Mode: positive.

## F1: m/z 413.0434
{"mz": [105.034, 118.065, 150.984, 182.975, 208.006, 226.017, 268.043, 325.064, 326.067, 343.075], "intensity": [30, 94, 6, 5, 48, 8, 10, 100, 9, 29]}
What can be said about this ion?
Likely iron adduct ion: FeC18H17N2O6+. Estimated probability 0.65. RT 86 s.

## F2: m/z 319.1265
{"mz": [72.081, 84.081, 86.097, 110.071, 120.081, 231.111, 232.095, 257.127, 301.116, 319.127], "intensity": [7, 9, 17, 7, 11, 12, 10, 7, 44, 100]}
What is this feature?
Likely formula C14H20N2O5 ([M+Na]+, ion C14H20N2NaO5+). Estimated probability 0.88. RT 146 s.
Possible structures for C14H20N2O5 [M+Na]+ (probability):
  CC(=O)NC(CCCCn1c(C=O)ccc1CO)C(=O)O (in silico): 0.20
  CC=CC1CC(C(=O)O)N2C(=O)CC(O)C(NC(C)=O)C12: 0.07
  none of these: 0.73
Peaks:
  72.081 C4H10N+
  84.081 C5H10N+
  86.097 C5H12N+
  120.081 C8H10N+
  231.111 C11H16N2NaO2+ (loss of C3H4O3)
  232.095 C11H15NNaO3+ (loss of C3H5NO2)
  257.127 C13H18N2NaO2+ (loss of CH2O3)
  301.116 C14H18N2NaO4+ (loss of H2O)
  319.127 C14H20N2NaO5+ precursor

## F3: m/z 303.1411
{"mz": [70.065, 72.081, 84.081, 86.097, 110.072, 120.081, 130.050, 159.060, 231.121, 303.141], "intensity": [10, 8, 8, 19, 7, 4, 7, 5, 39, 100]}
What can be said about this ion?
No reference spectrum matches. Tentative formulas, best first: C10H19N6O5+ (79% of fragment height). Small ions: 130.050 C5H8NO3+, 120.081 C8H10N+, 110.072 C5H8N3+, 86.097 C5H12N+, 84.081 C5H10N+, 72.081 C4H10N+, 70.065 C4H8N+. RT 144 s.

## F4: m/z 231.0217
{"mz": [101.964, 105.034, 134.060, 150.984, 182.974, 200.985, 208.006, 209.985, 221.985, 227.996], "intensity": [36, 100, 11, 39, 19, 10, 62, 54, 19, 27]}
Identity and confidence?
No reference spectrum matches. No formula scored well. RT 85 s.

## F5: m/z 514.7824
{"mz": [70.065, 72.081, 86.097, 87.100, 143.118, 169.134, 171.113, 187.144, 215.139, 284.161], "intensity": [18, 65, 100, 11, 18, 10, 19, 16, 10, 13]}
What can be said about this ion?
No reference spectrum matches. No formula scored well. Small ions: 171.113 C8H15N2O2+, 169.134 C9H17N2O+, 143.118 C7H15N2O+, 86.097 C5H12N+, 72.081 C4H10N+, 70.065 C4H8N+. RT 163 s.

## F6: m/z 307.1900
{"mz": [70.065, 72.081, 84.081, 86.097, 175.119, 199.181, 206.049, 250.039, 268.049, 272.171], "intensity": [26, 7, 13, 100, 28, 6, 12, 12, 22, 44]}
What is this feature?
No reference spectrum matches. No formula scored well. Small ions: 86.097 C5H12N+, 84.081 C5H10N+, 72.081 C4H10N+, 70.065 C4H8N+. RT 124 s.

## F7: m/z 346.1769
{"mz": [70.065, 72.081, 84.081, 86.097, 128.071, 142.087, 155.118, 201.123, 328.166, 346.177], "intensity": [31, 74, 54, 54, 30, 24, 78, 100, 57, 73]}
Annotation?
Best ion formula, uncertain: C18H24N3O4+. Estimated probability 0.70. RT 136 s.
Possible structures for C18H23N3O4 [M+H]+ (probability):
  CC(=O)NC(CCCCNCC(=O)c1c[nH]c2ccccc12)C(=O)O (in silico): 0.16
  none of these: 0.84
Peaks:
  70.065 C4H8N+
  72.081 C4H10N+
  84.081 C5H10N+
  86.097 C5H12N+
  128.071 C6H10NO2+
  142.087 C7H12NO2+
  155.118 C8H15N2O+
  201.123 C9H17N2O3+
  328.166 C18H22N3O3+ (loss of H2O)
  346.177 C18H24N3O4+ precursor

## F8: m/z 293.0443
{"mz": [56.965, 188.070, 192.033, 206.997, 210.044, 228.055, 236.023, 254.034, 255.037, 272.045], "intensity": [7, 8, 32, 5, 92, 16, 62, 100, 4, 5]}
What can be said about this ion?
Likely calcium adduct ion: CaC11H13N2O5+. Estimated probability 0.75. RT 87 s.

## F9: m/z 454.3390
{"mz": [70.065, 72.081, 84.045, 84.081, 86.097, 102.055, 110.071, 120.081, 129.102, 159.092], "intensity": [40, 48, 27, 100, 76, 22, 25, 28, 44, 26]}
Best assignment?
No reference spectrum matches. Tentative formulas, best first: C23H44N5O4+ (93% of fragment height). Small ions: 159.092 C10H11N2+, 120.081 C8H10N+, 110.071 C5H8N3+, 102.055 C4H8NO2+, 86.097 C5H12N+, 84.081 C5H10N+, 84.045 C4H6NO+, 72.081 C4H10N+, 70.065 C4H8N+. RT 151 s.

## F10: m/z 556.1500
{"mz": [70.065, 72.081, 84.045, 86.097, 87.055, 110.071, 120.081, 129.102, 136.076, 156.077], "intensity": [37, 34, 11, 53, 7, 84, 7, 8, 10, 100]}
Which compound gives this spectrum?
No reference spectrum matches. No formula scored well. Small ions: 156.077 C6H10N3O2+, 136.076 C8H10NO+, 120.081 C8H10N+, 110.071 C5H8N3+, 87.055 C3H7N2O+, 86.097 C5H12N+, 84.045 C4H6NO+, 72.081 C4H10N+, 70.065 C4H8N+. RT 163 s.

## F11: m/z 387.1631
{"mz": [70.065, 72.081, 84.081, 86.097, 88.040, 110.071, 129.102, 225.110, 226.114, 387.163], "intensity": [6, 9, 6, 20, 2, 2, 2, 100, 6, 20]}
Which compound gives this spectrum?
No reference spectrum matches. No formula scored well. Mass differences fit C6H10O5 to 225.110. Small ions: 86.097 C5H12N+, 84.081 C5H10N+, 72.081 C4H10N+, 70.065 C4H8N+. RT 129 s.

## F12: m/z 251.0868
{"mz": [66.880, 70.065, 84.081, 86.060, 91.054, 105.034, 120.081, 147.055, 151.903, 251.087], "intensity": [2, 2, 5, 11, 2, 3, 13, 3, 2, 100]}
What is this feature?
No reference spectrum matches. Tentative formulas, best first: C8H15N2O7+ (75% of fragment height). If right, neutral C8H14N2O7, [M+H]+. Under C8H15N2O7+: fragment formulas: 105.034 C7H5O+, 91.054 C7H7+, 86.060 C4H8NO+, 84.081 C5H10N+, 70.065 C4H8N+. RT 128 s.

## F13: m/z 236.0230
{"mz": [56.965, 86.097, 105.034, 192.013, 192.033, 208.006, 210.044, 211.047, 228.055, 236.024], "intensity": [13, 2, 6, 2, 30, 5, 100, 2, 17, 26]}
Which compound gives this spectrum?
Likely calcium adduct ion: CaC9H10NO4+. Estimated probability 0.58. RT 84 s.

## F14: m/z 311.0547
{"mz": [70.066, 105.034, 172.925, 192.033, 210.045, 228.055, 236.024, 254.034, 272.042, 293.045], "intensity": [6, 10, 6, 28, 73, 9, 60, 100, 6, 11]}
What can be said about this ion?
Likely metal adduct ion. Estimated probability 0.50. RT 89 s.

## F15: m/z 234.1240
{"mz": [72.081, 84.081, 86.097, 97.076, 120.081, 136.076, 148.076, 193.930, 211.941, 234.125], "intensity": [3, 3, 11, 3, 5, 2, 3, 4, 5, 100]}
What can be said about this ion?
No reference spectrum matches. No formula scored well. Small ions: 136.076 C8H10NO+, 120.081 C8H10N+, 97.076 C5H9N2+, 86.097 C5H12N+, 84.081 C5H10N+, 72.081 C4H10N+. RT 131 s.

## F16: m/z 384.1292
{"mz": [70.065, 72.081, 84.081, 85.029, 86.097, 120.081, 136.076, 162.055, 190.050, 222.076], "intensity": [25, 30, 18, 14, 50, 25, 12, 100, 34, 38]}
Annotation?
Likely formula C17H21NO9 ([M+H]+, ion C17H22NO9+). Estimated probability 0.74. RT 147 s.
Peaks:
  70.065 C4H8N+
  72.081 C4H10N+
  84.081 C5H10N+
  85.029 C4H5O2+
  86.097 C5H12N+
  120.081 C8H10N+
  136.076 C8H10NO+
  162.055 C9H8NO2+
  190.050 C10H8NO3+
  222.076 C11H12NO4+

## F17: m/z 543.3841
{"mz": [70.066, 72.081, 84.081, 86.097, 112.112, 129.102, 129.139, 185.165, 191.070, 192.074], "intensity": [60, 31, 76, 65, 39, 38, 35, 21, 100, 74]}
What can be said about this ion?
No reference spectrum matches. No formula scored well. Small ions: 129.139 C7H17N2+, 129.102 C6H13N2O+, 112.112 C7H14N+, 86.097 C5H12N+, 84.081 C5H10N+, 72.081 C4H10N+, 70.066 C4H8N+. RT 151 s.

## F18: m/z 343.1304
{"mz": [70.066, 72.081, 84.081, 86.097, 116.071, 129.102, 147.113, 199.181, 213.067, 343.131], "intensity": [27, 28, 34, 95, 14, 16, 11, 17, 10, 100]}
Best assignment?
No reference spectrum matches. No formula scored well. Small ions: 129.102 C6H13N2O+, 116.071 C5H10NO2+, 86.097 C5H12N+, 84.081 C5H10N+, 72.081 C4H10N+, 70.066 C4H8N+. RT 147 s.

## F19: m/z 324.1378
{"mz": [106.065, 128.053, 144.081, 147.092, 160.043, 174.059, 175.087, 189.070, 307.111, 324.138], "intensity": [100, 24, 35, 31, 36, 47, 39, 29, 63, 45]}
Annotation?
[M+H]+ of C15H21N3O3S; a weak lead is CC1(C)SC(CNC(=O)C(N)c2ccccc2)NC1C(=O)O or something close to it. Estimated probability 0.52. RT 58 s.
Possible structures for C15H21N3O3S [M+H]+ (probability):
  CC1(C)SC(CNC(=O)C(N)c2ccccc2)NC1C(=O)O: 0.39
  none of these: 0.61
Peaks:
  106.065 C7H8N+
  128.053 C6H10NS+
  144.081 C10H10N+
  147.092 C9H11N2+
  160.043 C6H10NO2S+
  174.059 C7H12NO2S+
  175.087 C10H11N2O+
  189.070 C7H13N2O2S+
  307.111 C15H19N2O3S+ (loss of NH3)
  324.138 C15H22N3O3S+ precursor

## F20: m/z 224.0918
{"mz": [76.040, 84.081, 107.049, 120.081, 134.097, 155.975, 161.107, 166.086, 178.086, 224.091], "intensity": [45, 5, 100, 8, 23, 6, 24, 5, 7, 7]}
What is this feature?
[M+H]+ of C11H13NO4, probably 2-[3-(4-hydroxyphenyl)propanoylamino]acetic acid, O=C(O)CNC(=O)CCc1ccc(O)cc1. Class: Carboxylic acids and derivatives. Estimated probability 0.72. RT 70 s.
Possible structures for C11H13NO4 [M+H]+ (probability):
  2-[3-(4-hydroxyphenyl)propanoylamino]acetic acid, O=C(O)CNC(=O)CCc1ccc(O)cc1: 0.72
  none of these: 0.28
Peaks:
  76.040 C2H6NO2+
  84.081 C5H10N+
  107.049 C7H7O+ hydroxybenzyl
  120.081 C8H10N+
  134.097 C9H12N+ (loss of C2H2O4)
  166.086 C9H12NO2+ from *NC(=O)CCc1ccc(O)cc1
  178.086 C10H12NO2+ (loss of CH2O2)
  224.091 C11H14NO4+ precursor

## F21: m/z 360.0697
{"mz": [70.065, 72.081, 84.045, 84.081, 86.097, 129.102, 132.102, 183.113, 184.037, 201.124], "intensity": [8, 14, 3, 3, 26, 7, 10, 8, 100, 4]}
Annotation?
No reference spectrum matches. Tentative formulas, best first: C11H15N5O7P+ (79% of fragment height). Mass differences fit C6H8O6 to 184.037. Small ions: 132.102 C6H14NO2+, 129.102 C6H13N2O+, 86.097 C5H12N+, 72.081 C4H10N+, 70.065 C4H8N+. RT 122 s.

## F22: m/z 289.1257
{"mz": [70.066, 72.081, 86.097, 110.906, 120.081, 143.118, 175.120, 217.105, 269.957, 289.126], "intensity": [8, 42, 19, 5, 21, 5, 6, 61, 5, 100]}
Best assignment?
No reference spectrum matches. Tentative formulas, best first: C9H17N6O5+ (63% of fragment height). Small ions: 143.118 C7H15N2O+, 86.097 C5H12N+, 72.081 C4H10N+, 70.066 C4H8N+. RT 107 s.

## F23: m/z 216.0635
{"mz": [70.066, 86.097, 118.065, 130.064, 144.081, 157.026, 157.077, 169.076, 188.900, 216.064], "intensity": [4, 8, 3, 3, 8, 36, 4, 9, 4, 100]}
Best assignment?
Best ion formula, uncertain: C10H11NNaO3+. Estimated probability 0.53. RT 119 s.
Peaks:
  70.066 C4H8N+
  118.065 C8H8N+ (loss of C2H3NaO3)
  130.064 C9H8N+ (loss of CH3NaO3)
  157.026 C8H6NaO2+ (loss of C2H5NO)
  216.064 C10H11NNaO3+ precursor

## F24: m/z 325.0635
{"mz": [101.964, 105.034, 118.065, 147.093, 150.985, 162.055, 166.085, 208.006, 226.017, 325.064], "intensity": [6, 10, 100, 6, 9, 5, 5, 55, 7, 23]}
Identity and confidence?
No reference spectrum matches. Tentative formulas, best first: C11H14N2NaO8+ (69% of fragment height). Small ions: 118.065 C8H8N+. RT 85 s.

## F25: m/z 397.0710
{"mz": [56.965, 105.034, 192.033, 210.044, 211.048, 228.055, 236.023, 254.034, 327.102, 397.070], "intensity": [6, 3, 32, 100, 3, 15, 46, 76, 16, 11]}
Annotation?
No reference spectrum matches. Tentative formulas, best first: C16H17N2O8S+ (83% of fragment height). RT 85 s.

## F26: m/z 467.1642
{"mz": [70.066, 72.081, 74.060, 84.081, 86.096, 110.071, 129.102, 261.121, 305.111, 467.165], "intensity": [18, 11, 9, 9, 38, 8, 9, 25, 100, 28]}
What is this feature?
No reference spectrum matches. No formula scored well. Mass differences fit C6H10O5 to 305.111. Small ions: 129.102 C6H13N2O+, 110.071 C5H8N3+, 86.096 C5H12N+, 84.081 C5H10N+, 74.060 C3H8NO+, 72.081 C4H10N+, 70.066 C4H8N+. RT 144 s.

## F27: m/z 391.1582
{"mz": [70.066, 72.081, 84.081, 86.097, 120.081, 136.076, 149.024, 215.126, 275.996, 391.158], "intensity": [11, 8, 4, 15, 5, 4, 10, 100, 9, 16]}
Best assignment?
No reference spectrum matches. No formula scored well. Mass differences fit C6H8O6 to 215.126. Small ions: 86.097 C5H12N+, 72.081 C4H10N+, 70.066 C4H8N+. RT 124 s.

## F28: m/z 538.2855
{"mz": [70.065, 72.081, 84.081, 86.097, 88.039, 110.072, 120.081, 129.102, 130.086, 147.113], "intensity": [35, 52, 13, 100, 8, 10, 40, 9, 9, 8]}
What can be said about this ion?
Likely formula C23H41N5O8 ([M+Na]+, ion C23H41N5NaO8+). This ion alone may not settle the call. Estimated probability 0.82. RT 164 s.
Peaks:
  70.065 C4H8N+
  72.081 C4H10N+
  84.081 C5H10N+
  86.097 C5H12N+
  88.039 C3H6NO2+
  110.072 C5H8N3+
  120.081 C8H10N+
  129.102 C6H13N2O+
  130.086 C6H12NO2+
  147.113 C6H15N2O2+

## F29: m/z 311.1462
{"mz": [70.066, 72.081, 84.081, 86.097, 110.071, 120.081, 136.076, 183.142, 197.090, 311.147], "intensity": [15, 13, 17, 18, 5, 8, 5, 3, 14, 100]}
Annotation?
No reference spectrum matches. Tentative formulas, best first: C12H19N6O4+ (88% of fragment height). Small ions: 120.081 C8H10N+, 110.071 C5H8N3+, 86.097 C5H12N+, 84.081 C5H10N+, 72.081 C4H10N+, 70.066 C4H8N+. RT 127 s.

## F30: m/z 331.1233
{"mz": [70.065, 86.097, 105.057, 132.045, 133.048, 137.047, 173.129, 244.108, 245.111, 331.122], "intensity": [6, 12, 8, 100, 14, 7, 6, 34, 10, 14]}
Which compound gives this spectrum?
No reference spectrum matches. No formula scored well. Small ions: 86.097 C5H12N+, 70.065 C4H8N+. RT 125 s.

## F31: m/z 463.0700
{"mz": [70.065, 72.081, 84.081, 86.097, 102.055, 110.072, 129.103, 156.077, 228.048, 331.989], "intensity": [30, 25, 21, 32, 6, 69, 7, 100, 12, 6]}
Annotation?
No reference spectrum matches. Tentative formulas, best first: C22H15N4O6S+ (100% of fragment height). Small ions: 156.077 C6H10N3O2+, 129.103 C6H13N2O+, 110.072 C5H8N3+, 102.055 C4H8NO2+, 86.097 C5H12N+, 84.081 C5H10N+, 72.081 C4H10N+, 70.065 C4H8N+. RT 136 s.

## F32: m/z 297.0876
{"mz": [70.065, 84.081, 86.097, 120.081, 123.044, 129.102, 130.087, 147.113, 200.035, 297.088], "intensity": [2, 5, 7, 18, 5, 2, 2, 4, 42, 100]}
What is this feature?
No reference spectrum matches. Tentative formulas, best first: C16H13N2O4+ (90% of fragment height). If right, neutral C16H12N2O4, [M+H]+. Under C16H13N2O4+: assigned ions: 200.035 C11H6NO3+, 123.044 C7H7O2+. RT 140 s.

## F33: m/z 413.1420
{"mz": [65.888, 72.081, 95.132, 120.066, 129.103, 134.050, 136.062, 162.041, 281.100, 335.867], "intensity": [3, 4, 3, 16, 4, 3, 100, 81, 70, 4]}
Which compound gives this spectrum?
[M+H]+ of C15H20N6O8, probably N6-Threonylcarbamoyladenosine, CC(O)C(NC(=O)Nc1ncnc2c1ncn2C1OC(CO)C(O)C1O)C(=O)O. Estimated probability 0.76. RT 113 s.
Possible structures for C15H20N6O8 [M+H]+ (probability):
  N6-Threonylcarbamoyladenosine, CC(O)C(NC(=O)Nc1ncnc2c1ncn2C1OC(CO)C(O)C1O)C(=O)O: 0.76
  none of these: 0.24
Peaks:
  120.066 C4H10NO3+ from *NC(C(=O)O)C(C)O
  136.062 C5H6N5+ protonated adenine
  162.041 C6H4N5O+
  281.100 C10H13N6O4+ from *n1cnc2c(NC(=O)NC(C(=O)O)C(C)O)ncnc21

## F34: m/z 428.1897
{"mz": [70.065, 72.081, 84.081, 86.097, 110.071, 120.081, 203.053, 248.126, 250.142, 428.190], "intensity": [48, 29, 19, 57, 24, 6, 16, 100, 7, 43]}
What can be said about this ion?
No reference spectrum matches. No formula scored well. Mass differences fit C6H12O6 to 248.126. Small ions: 120.081 C8H10N+, 110.071 C5H8N3+, 86.097 C5H12N+, 84.081 C5H10N+, 72.081 C4H10N+, 70.065 C4H8N+. RT 152 s.

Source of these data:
Species: Mus musculus
Mass spectrometer: Q Exactive
Study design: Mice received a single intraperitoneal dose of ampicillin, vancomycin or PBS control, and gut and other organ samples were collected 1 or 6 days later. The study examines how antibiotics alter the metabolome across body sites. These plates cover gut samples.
Extract: methanol-water (1:1)
Method: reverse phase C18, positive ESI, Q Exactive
Study: ABX 3D Mouse Plates 1-16
